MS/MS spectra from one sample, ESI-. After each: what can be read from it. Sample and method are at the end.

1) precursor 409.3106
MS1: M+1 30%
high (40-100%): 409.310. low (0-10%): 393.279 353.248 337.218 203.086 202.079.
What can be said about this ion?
C28H41O2-; most likely C28H42O2 as [M-H]-. No structure assigned. RT = 754 s Energy setting: 33.

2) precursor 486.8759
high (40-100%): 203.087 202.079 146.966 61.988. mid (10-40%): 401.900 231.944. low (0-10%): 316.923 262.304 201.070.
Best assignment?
Reads as inorganic or metal-containing ion. Estimated probability 0.80. RT = 754 s Energy setting: 33.

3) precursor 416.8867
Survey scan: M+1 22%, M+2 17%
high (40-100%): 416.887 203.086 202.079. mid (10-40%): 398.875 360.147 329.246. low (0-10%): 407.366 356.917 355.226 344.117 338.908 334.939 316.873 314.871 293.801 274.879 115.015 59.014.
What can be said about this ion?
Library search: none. No confident formula. Mass differences fit H2O to 398.875. By mass alone: 59.014 C2H3O2-. RT = 755 s Energy setting: 33.

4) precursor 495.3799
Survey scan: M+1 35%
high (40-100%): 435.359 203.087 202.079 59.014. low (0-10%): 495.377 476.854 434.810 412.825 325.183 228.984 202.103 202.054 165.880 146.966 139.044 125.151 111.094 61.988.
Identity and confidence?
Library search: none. No confident formula. Mass differences fit C2H4O2 to 435.359. By mass alone: 59.014 C2H3O2-. RT = 756 s Energy setting: 33.

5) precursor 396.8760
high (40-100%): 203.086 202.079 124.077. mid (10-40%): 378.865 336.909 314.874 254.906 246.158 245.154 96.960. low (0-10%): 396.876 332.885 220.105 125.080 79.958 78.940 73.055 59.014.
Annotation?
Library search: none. No confident formula. By mass alone: 124.077 C7H10NO-. The spectrum may be mixed. RT = 756 s Energy setting: 33.

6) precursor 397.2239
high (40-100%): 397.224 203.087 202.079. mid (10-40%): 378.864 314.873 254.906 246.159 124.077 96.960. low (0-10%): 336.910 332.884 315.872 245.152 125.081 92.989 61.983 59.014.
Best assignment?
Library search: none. No confident formula. By mass alone: 124.077 C7H10NO-, 59.014 C2H3O2-. RT = 756 s Energy setting: 33.

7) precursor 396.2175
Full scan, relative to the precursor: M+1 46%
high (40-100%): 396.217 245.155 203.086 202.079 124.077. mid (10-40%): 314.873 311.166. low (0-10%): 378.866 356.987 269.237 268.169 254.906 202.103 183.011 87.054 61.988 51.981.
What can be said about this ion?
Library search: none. Ranked ion formulas (unconfirmed): C24H30NO4- 0.87. The first would be C24H31NO4 as [M-H]-. Under C24H30NO4-: assigned ions: 311.166 C20H23O3-, 245.155 C16H21O2-, 124.077 C7H10NO-. RT = 759 s Energy setting: 33.

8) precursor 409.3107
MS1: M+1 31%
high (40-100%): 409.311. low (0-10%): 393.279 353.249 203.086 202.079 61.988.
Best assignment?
C28H41O2-; most likely C28H42O2 as [M-H]-. No structure assigned. RT = 759 s Energy setting: 33.

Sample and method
MS platform: Thermo Orbitrap Exploris 120
Run type: pooled QC
Run details: material: Colon; chromatography: HILIC; ACQUITY UPLC BEH Amide (150 x 2.1 mm, 1.7 μm)
Data set: The colon tissues from TIGARf/f mice,DSS-induced TIGARf/f mice,TIGARf/fVil1-Cre mice and DSS-induced TIGARf/fVil1-Cre mice
